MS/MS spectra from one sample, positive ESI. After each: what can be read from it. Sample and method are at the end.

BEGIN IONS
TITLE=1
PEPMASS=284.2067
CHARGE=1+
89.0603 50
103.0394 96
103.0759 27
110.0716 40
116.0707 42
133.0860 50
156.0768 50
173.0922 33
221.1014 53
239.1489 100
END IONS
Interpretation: Ion formula C12H30NO6+; adduct and structure open. Class: Organooxygen compounds. A better scan would help confirm this. Eluted at 65 s.
Peak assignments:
- 89.0603 C4H9O2+
- 103.0394 C4H7O3+
- 103.0759 C5H11O2+
- 133.0860 C6H13O3+
- 239.1489 C10H23O6+ (loss of C2H7N)

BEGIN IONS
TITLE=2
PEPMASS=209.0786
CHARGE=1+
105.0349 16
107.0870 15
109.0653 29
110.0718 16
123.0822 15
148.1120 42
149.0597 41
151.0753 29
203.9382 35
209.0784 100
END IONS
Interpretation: By mass alone: 109.0653 C7H9O+. Eluted at 71 s.

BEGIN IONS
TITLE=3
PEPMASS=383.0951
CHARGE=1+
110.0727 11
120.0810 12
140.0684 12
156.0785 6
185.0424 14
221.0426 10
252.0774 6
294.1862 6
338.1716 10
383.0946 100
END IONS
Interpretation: Neutral losses: C6H10O5 to 221.0426. By mass alone: 120.0810 C8H10N+. Possible markers: 120.0810 (phenylalanine immonium). Eluted at 53 s.

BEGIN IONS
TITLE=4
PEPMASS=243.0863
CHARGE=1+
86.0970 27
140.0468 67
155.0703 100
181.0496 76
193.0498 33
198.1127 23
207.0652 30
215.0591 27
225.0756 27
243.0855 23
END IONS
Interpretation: Neutral losses: H2O to 225.0756, 2 H2O to 207.0652. Eluted at 72 s.

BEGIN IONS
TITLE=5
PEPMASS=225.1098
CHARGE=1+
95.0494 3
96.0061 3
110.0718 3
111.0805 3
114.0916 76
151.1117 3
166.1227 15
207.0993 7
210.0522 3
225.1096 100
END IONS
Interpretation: Tentative composition C10H18NaO4+. A better scan would help confirm this. Eluted at 69 s.

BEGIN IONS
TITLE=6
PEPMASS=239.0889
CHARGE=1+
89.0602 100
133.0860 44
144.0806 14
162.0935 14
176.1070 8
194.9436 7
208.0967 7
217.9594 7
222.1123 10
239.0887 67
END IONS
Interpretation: Tentative composition C10H16NaO5+. This ion alone may not settle the call. Eluted at 53 s.
Peak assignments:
- 89.0602 C4H9O2+
- 133.0860 C6H13O3+
- 239.0887 C10H16NaO5+ (precursor)

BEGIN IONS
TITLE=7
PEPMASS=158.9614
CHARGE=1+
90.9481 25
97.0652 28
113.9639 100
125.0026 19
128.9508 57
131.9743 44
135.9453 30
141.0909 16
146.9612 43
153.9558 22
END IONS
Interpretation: Reads as inorganic or metal-containing ion. Eluted at 49 s.

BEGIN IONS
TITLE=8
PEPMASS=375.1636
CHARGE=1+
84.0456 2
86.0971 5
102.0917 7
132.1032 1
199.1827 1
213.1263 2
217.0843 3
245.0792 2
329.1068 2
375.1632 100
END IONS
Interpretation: By mass alone: 102.0917 C5H12NO+, 86.0971 C5H12N+. Possible markers: 86.0971 (leucine or isoleucine immonium). Eluted at 74 s.

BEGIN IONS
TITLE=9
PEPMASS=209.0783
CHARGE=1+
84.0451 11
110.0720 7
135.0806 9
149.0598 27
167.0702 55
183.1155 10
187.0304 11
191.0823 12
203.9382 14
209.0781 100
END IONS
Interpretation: No annotation. Eluted at 55 s.

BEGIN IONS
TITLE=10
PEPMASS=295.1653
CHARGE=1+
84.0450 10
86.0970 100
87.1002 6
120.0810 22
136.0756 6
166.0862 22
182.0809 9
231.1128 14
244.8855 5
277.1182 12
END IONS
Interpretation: Tentatively H-Leu-Tyr-OH, CC(C)CC(N)C(=O)NC(Cc1ccc(O)cc1)C(=O)O or a related isomer (C15H22N2O4, [M+H]+). Class: Carboxylic acids and derivatives. Eluted at 70 s.
Peak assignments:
- 84.0450 C4H6NO+
- 86.0970 C5H12N+
- 120.0810 C8H10N+
- 136.0756 C8H10NO+
- 166.0862 C9H12NO2+
- 182.0809 C9H12NO3+
- 231.1128 C13H15N2O2+ (loss of C2H8O2)
Candidates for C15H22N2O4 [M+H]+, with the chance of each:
- H-Leu-Tyr-OH, CC(C)CC(N)C(=O)NC(Cc1ccc(O)cc1)C(=O)O: 0.55
- Ile-Tyr, CCC(C)C(N)C(=O)NC(Cc1ccc(O)cc1)C(=O)O: 0.11
- other: 0.34

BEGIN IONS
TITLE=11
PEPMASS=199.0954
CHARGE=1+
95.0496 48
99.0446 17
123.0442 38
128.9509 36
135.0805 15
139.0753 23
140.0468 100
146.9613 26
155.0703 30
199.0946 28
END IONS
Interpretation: Ion C10H15O4+, likely [M+H]+ of C10H14O4; structure open. A better scan would help confirm this. Eluted at 51 s.
Peak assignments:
- 95.0496 C6H7O+
- 99.0446 C5H7O2+
- 123.0442 C7H7O2+ (loss of C3H8O2)
- 135.0805 C9H11O+ (loss of CH2O2 + H2O)
- 139.0753 C8H11O2+ (loss of C2H4O2)
- 140.0468 C7H8O3+•
- 155.0703 C8H11O3+ (loss of C2H4O)
- 199.0946 C10H15O4+ (precursor)

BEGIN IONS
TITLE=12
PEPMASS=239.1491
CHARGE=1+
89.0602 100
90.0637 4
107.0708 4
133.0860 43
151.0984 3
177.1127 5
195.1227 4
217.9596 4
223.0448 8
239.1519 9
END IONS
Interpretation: Tentatively pentaethylene glycol, OCCOCCOCCOCCOCCO or a related isomer (C10H22O6, [M+H]+). Eluted at 59 s.
Peak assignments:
- 89.0602 C4H9O2+
- 133.0860 C6H13O3+
- 177.1127 C8H17O4+ (loss of C2H6O2)
- 239.1519 C10H23O6+ (precursor)
Candidates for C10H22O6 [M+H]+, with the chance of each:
- pentaethylene glycol, OCCOCCOCCOCCOCCO: 0.43
- other: 0.57

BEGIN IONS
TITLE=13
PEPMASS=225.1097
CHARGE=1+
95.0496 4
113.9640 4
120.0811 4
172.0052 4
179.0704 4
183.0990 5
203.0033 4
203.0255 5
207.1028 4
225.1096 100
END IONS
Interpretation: Neutral losses: C2H2O to 183.0990. By mass alone: 120.0811 C8H10N+. Possible markers: 120.0811 (phenylalanine immonium). Eluted at 58 s.

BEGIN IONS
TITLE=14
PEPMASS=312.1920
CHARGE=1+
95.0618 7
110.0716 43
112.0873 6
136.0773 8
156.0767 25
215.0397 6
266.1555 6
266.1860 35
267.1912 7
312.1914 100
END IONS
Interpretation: Ion C15H26N3O4+, likely [M+H]+ of C15H25N3O4; structure open. Class: Carboxylic acids and derivatives. Eluted at 58 s.
Peak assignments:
- 110.0716 C5H8N3+
- 112.0873 C5H10N3+
- 156.0767 C6H10N3O2+
- 266.1860 C14H24N3O2+ (loss of CH2O2)
- 312.1914 C15H26N3O4+ (precursor)

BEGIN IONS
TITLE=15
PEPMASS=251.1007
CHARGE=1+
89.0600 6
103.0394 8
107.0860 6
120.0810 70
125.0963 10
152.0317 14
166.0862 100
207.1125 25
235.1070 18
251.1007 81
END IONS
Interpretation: Tentatively Pyroglutamylvaline, CC(C)C(NC(=O)C1CCC(=O)N1)C(=O)O or a related isomer (C10H16N2O4, [M+Na]+). Class: Carboxylic acids and derivatives. This ion alone may not settle the call. Eluted at 56 s.
Peak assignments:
- 89.0600 C4H9O2+
- 103.0394 C4H7O3+
- 107.0860 C8H11+
- 120.0810 C8H10N+
- 125.0963 C8H13O+
- 152.0317 C5H7NNaO3+ (loss of C5H9NO)
- 166.0862 C9H12NO2+ (loss of CH4NNaO2)
- 251.1007 C10H16N2NaO4+ (precursor)

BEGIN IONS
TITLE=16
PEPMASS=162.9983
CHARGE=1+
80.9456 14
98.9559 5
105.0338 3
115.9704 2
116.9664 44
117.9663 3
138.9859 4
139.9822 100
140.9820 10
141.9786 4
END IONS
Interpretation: Reads as inorganic or metal-containing ion. Eluted at 68 s.

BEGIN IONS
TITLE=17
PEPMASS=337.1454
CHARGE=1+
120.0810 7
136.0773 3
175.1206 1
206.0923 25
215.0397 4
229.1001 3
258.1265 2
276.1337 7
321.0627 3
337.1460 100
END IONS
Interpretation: By mass alone: 120.0810 C8H10N+. Possible markers: 120.0810 (phenylalanine immonium). Eluted at 57 s.

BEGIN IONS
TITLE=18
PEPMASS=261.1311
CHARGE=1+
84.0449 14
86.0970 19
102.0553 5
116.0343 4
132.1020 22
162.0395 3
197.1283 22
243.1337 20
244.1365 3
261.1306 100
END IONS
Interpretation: By mass alone: 102.0553 C4H8NO2+, 86.0970 C5H12N+, 84.0449 C4H6NO+. Possible markers: 86.0970 (leucine or isoleucine immonium), 84.0449 (glutamate or glutamine fragment). Eluted at 48 s.

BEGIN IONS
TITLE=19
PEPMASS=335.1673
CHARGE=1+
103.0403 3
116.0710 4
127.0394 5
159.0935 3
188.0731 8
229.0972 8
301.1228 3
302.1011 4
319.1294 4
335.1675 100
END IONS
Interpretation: By mass alone: 127.0394 C6H7O3+, 116.0710 C5H10NO2+. Eluted at 70 s.

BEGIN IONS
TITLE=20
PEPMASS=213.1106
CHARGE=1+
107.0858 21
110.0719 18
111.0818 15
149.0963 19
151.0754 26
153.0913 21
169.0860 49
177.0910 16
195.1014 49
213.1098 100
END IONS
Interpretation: Neutral losses: H2O to 195.1014. By mass alone: 149.0963 C10H13O+, 107.0858 C8H11+. Eluted at 74 s.

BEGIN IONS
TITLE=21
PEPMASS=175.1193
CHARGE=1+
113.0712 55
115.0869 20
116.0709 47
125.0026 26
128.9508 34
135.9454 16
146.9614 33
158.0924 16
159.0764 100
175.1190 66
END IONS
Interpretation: Ion formula C6H15N4O2+; adduct and structure open. Eluted at 53 s.

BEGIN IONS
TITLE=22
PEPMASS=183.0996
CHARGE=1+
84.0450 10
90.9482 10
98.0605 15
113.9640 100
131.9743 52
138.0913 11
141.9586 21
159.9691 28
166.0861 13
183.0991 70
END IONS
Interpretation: Tentative composition C6H11N6O+. A better scan would help confirm this. Some main peaks are unassigned, so the spectrum may be mixed. Eluted at 50 s.

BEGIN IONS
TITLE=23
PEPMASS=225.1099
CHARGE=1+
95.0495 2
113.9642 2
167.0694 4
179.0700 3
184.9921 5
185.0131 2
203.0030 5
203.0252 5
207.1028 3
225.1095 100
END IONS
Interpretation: No confident match or formula. Eluted at 52 s.

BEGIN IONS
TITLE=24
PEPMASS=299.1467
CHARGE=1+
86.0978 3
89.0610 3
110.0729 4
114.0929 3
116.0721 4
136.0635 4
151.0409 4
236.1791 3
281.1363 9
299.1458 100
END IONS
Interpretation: Neutral losses: H2O to 281.1363. Eluted at 70 s.

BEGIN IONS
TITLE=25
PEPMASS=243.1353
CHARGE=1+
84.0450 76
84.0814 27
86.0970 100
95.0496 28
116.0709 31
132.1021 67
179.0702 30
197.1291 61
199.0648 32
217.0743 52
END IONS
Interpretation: Ion C11H19N2O4+, likely [M+H]+ of C11H18N2O4; structure open. A better scan would help confirm this. Eluted at 50 s.
Peak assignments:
- 84.0450 C4H6NO+
- 84.0814 C5H10N+
- 86.0970 C5H12N+
- 95.0496 C6H7O+
- 116.0709 C5H10NO2+
- 132.1021 C6H14NO2+
- 179.0702 C10H11O3+ (loss of CH8N2O)
- 197.1291 C10H17N2O2+ (loss of CH2O2)
Candidates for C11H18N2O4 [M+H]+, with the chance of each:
- Pyroglutamylleucine, CC(C)CC(NC(=O)C1CCC(=O)N1)C(=O)O: 0.11
- CC(C)CC1NC(=O)C(CCC(=O)O)NC1=O: 0.03
- other: 0.86

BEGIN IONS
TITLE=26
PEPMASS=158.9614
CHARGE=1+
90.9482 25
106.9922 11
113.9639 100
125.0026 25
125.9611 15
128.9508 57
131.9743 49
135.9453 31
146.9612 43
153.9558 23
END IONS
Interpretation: Reads as inorganic or metal-containing ion. Eluted at 55 s.

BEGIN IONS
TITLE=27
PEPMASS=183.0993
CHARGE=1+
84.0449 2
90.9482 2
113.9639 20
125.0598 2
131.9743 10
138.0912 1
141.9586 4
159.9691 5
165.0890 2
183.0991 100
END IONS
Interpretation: Tentative composition C6H11N6O+. A better scan would help confirm this. Eluted at 56 s.

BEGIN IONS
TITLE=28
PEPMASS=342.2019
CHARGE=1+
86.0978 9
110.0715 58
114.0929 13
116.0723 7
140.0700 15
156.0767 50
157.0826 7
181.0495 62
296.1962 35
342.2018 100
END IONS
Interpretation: Tentative composition C16H28N3O5+. The call may need more than this one scan. Eluted at 69 s.
Peak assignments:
- 110.0715 C5H8N3+
- 140.0700 C7H10NO2+
- 156.0767 C6H10N3O2+
- 181.0495 C9H9O4+
- 296.1962 C15H26N3O3+ (loss of CH2O2)
- 342.2018 C16H28N3O5+ (precursor)

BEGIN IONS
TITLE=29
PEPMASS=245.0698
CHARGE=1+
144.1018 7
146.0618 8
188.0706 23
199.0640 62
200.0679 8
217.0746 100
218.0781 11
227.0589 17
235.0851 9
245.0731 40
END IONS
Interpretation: Reads as metal adduct ion. Eluted at 61 s.

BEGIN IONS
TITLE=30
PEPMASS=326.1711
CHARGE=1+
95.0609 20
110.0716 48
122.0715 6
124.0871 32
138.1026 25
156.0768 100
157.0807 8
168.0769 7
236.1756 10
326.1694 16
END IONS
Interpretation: Ion C15H24N3O5+, likely [M+H]+ of C15H23N3O5; structure open. Class: Carboxylic acids and derivatives. Eluted at 73 s.
Peak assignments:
- 95.0609 C5H7N2+
- 110.0716 C5H8N3+
- 122.0715 C6H8N3+
- 124.0871 C6H10N3+
- 138.1026 C7H12N3+
- 156.0768 C6H10N3O2+
- 168.0769 C7H10N3O2+
- 236.1756 C13H22N3O+ (loss of C2H2O4)
- 326.1694 C15H24N3O5+ (precursor)
Candidates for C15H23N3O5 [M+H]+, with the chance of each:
- O=C(O)CCCCCCCC(=O)NC(Cc1cnc[nH]1)C(=O)O (in silico): 0.13
- other: 0.87

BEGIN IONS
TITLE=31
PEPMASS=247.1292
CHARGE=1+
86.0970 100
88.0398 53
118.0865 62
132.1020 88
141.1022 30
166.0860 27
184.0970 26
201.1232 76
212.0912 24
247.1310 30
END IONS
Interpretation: Ion C10H19N2O5+, likely [M+H]+ of C10H18N2O5; structure open. Class: Carboxylic acids and derivatives. Eluted at 49 s.
Peak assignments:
- 86.0970 C5H12N+
- 88.0398 C3H6NO2+
- 118.0865 C5H12NO2+
- 132.1020 C6H14NO2+
- 141.1022 C7H13N2O+
- 166.0860 C9H12NO2+ (loss of CH7NO3)
- 184.0970 C9H14NO3+ (loss of CH5NO2)
- 201.1232 C9H17N2O3+ (loss of CH2O2)
- 212.0912 C10H14NO4+ (loss of H2O + NH3)
- 247.1310 C10H19N2O5+ (precursor)
Candidates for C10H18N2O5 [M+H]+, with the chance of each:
- aspartylleucine, CC(C)CC(NC(=O)C(N)CC(=O)O)C(=O)O: 0.30
- Asp-Ile, CCC(C)C(NC(=O)C(N)CC(=O)O)C(=O)O: 0.23
- other: 0.47

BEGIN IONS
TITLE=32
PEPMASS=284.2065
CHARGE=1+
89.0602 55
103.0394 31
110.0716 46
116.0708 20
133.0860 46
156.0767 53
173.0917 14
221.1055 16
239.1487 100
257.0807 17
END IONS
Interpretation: Ion C12H30NO6+, likely [M+NH4]+ of C12H26O6; structure open. Eluted at 53 s.
Peak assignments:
- 89.0602 C4H9O2+
- 103.0394 C4H7O3+
- 133.0860 C6H13O3+
- 239.1487 C10H23O6+ (loss of C2H7N)

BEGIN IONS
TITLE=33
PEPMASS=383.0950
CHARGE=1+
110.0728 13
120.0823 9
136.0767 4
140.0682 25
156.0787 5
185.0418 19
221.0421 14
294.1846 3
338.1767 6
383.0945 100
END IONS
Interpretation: Neutral losses: C6H10O5 to 221.0421. By mass alone: 136.0767 C8H10NO+. Possible markers: 136.0767 (tyrosine immonium). Eluted at 58 s.

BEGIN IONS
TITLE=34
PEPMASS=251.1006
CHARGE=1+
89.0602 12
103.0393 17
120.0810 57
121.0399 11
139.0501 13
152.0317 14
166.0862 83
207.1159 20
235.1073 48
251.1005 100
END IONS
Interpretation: Tentatively Pyroglutamylvaline, CC(C)C(NC(=O)C1CCC(=O)N1)C(=O)O or a related isomer (C10H16N2O4, [M+Na]+). Class: Carboxylic acids and derivatives. This ion alone may not settle the call. Eluted at 50 s.
Peak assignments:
- 89.0602 C4H9O2+
- 103.0393 C4H7O3+
- 120.0810 C8H10N+
- 121.0399 C6H5N2O+
- 139.0501 C6H7N2O2+
- 152.0317 C5H7NNaO3+ (loss of C5H9NO)
- 166.0862 C9H12NO2+ (loss of CH4NNaO2)
- 251.1005 C10H16N2NaO4+ (precursor)

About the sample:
Species: Homo sapiens
Acquired on: Q Exactive
Preparation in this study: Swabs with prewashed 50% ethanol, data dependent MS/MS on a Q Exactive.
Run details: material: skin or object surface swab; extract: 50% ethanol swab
Data set: MS Group 4 Person 4.1 through 4.4
